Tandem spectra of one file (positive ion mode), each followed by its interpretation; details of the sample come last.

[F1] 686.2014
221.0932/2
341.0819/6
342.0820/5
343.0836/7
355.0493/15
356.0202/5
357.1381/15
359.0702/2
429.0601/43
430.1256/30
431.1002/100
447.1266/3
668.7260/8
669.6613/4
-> Reads as siloxane background ion. A better scan would help confirm this. Estimated probability 0.93. Elutes at 2295 s.

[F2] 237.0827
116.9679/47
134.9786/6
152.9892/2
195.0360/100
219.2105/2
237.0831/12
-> Likely calcium adduct ion: CaC8H21O3S+. Estimated probability 0.93. Elutes at 2340 s.

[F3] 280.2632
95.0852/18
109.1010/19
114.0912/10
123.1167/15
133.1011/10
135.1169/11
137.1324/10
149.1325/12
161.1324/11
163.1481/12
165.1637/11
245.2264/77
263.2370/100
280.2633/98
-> Tentatively the lipid FA 18:2 amide (C18H33NO, [M+H]+). Estimated probability 0.67. Elutes at 2515 s.
Peak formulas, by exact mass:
  280.2633 C18H34NO+ (precursor)
  263.2370 C18H31O+ loss of NH3
  245.2264 C18H29+ loss of H2O + NH3
  165.1637 C12H21+ loss of C6H13NO
  163.1481 C12H19+ loss of C6H15NO
  149.1325 C11H17+ loss of C7H17NO
  137.1324 C10H17+ loss of C8H17NO
  135.1169 C10H15+ loss of C8H19NO
  133.1011 C10H13+ loss of C8H21NO
  123.1167 C9H15+ loss of C9H19NO
  114.0912 C6H12NO+ loss of C12H22
  109.1010 C8H13+ loss of C10H21NO
  95.0852 C7H11+ loss of C11H23NO

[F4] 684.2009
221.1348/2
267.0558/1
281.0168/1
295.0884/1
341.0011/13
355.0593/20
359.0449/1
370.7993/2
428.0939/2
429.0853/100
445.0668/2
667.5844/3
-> Reads as siloxane background ion. A better scan would help confirm this. Estimated probability 0.93. Elutes at 2521 s.

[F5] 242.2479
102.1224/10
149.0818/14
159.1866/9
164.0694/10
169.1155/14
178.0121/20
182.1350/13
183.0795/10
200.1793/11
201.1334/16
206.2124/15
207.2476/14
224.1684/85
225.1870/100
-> No formula scored well. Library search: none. Elutes at 2550 s.

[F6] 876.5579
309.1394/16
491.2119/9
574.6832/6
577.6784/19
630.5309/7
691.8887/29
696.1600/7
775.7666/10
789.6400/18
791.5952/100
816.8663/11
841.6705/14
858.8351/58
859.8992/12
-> Tentative composition C45H83NO13P+. Elutes at 2583 s.

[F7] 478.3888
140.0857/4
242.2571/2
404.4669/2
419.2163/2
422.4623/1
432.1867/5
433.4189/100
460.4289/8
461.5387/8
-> Tentative composition C29H52NO4+. Much of the strong signal is not assigned to this ion. Elutes at 2612 s.

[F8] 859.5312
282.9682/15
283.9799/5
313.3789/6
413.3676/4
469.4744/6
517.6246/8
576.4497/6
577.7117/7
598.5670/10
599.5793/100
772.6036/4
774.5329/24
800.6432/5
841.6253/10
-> Tentative composition C50H76NaO10+. Much of the strong signal is not assigned to this ion. Elutes at 2630 s.

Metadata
Species: Homo sapiens
Instrument: LTQ Orbitrap Velos
Study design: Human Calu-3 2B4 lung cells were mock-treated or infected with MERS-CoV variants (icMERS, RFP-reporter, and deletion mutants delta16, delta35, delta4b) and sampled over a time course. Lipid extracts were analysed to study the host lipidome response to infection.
Sample: method: lipidomics, positive mode; material: Calu-3 2B4 cells; treatment: MERS-CoV delta16 mutant infection; time: 12 hours
Project: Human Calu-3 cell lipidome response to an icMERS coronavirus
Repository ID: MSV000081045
